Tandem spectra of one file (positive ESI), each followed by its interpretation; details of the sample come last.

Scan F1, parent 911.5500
[282.975, 33%];[629.561, 16%] C45H73O+;[649.555, 6%] C37H77O8+;[650.563, 10%];[651.559, 100%];[669.662, 6%].
Likely the lipid PI 38:3 (C47H85O13P, [M+Na]+). This scan alone may not settle the call. tR 83.5 min.

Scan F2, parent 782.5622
[183.997, 15%] CH8NNaO6P+;[509.516, 7%];[523.530, 7%];[537.544, 6%];[599.595, 19%];[600.511, 2%];[602.595, 2%];[641.610, 3%];[723.523, 100%];[724.509, 11%].
Tentatively the lipid PC O-34:2;O (C42H82NO8P, [M+Na]+). This scan alone may not settle the call. tR 83.5 min.

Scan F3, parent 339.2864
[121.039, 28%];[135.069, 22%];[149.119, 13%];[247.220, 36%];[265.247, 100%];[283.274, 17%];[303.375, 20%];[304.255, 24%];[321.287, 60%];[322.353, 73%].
Composition C21H39O3+; not identified further. This scan alone may not settle the call. Much of the strong signal is not assigned to this ion. tR 83.5 min.

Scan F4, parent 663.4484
[439.200, 18%] C26H32O4P+;[495.262, 100%] C30H40O4P+ loss of C12H24;[551.324, 51%] C34H48O4P+ loss of C8H16;[607.387, 14%] C38H56O4P+ loss of C4H8.
Likely Tris(2,4-di-tert-butylphenyl)phosphate, CC(C)(C)c1ccc(OP(=O)(Oc2ccc(C(C)(C)C)cc2C(C)(C)C)Oc2ccc(C(C)(C)C)cc2C(C)(C)C)c(C(C)(C)C)c1 or a close isomer (C42H63O4P, [M+H]+). tR 83.6 min.
Structure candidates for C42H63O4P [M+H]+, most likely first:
Tris(2,4-di-tert-butylphenyl)phosphate, CC(C)(C)c1ccc(OP(=O)(Oc2ccc(C(C)(C)C)cc2C(C)(C)C)Oc2ccc(C(C)(C)C)cc2C(C)(C)C)c(C(C)(C)C)c1: 0.43
tris(3,5-ditert-butylphenyl) phosphate, CC(C)(C)c1cc(OP(=O)(Oc2cc(C(C)(C)C)cc(C(C)(C)C)c2)Oc2cc(C(C)(C)C)cc(C(C)(C)C)c2)cc(C(C)(C)C)c1: 0.04
none of these: 0.53

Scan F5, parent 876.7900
[549.661, 3%];[575.641, 9%];[577.549, 100%] C38H73O3+;[578.593, 2%];[579.629, 5%];[603.539, 58%];[605.675, 7%];[859.780, 18%].
Best ion formula, uncertain: C55H106NO6+. tR 83.6 min.

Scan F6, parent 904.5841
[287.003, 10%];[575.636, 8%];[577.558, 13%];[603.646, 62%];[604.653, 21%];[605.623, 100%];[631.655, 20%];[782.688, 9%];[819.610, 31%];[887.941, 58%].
Best ion formula, uncertain: C47H87NO13P+. tR 83.8 min.

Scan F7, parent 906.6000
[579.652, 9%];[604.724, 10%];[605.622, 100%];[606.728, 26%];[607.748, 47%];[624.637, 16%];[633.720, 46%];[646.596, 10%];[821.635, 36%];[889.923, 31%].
Best ion formula, uncertain: C47H89NO13P+. This ion alone may not settle the call. tR 83.9 min.

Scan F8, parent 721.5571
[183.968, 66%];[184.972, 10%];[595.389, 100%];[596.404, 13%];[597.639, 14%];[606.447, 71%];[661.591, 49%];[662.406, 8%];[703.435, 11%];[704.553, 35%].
Best ion formula, uncertain: C42H78N2O5P+. This scan alone may not settle the call. tR 84.0 min.

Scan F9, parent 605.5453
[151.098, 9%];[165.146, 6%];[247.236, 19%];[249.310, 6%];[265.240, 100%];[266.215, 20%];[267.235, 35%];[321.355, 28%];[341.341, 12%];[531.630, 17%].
Best ion formula, uncertain: C39H73O4+. tR 84.1 min.

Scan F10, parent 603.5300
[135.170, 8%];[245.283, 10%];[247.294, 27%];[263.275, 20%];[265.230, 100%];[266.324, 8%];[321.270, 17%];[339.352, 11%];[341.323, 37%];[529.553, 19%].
Best ion formula, uncertain: C39H71O4+. tR 84.2 min.

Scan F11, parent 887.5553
[282.977, 64%];[283.866, 3%];[341.240, 4%];[603.623, 6%];[605.604, 43%];[626.740, 2%];[627.589, 100%] C39H79O5+;[628.727, 3%];[645.618, 10%];[869.485, 5%].
Tentatively the lipid PI 38:4 (C47H83O13P, [M+H]+). This scan alone may not settle the call. tR 84.3 min.

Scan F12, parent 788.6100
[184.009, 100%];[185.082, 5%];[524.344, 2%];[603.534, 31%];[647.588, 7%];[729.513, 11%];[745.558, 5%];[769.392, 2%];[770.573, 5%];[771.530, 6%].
Best ion formula, uncertain: C44H87NO8P+. This scan alone may not settle the call. tR 84.3 min.

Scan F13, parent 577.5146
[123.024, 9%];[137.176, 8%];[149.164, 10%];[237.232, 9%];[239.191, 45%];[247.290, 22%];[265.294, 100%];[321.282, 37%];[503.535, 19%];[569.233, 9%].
Composition C37H69O4+; not identified further. This scan alone may not settle the call. tR 84.5 min.

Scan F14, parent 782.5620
[184.104, 17%];[509.481, 6%];[523.600, 5%];[537.591, 7%] C37H77O+;[599.543, 19%];[600.720, 2%];[723.548, 100%] C42H78NO6P+•;[724.543, 7%];[765.635, 2%].
Likely the lipid PC 36:4 (C44H80NO8P, [M+H]+). tR 84.6 min.

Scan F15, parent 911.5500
[282.947, 30%] C6H4O11P+;[629.666, 11%];[649.660, 5%];[650.650, 7%];[651.550, 100%];[669.646, 5%].
Tentatively the lipid PI 38:3 (C47H85O13P, [M+Na]+). This scan alone may not settle the call. tR 84.6 min.

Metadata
Species: Homo sapiens
Instrument: LTQ Orbitrap Velos
Preparation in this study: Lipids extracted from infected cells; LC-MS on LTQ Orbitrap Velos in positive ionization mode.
Strain: 2B4
Material: cells
Method: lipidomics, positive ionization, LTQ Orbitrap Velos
Time: 24 h post-infection
Dose: MOI 5
Treatment: icSARS-CoV infection
Dataset: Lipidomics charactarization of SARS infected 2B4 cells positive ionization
Tags: proteomics
Repository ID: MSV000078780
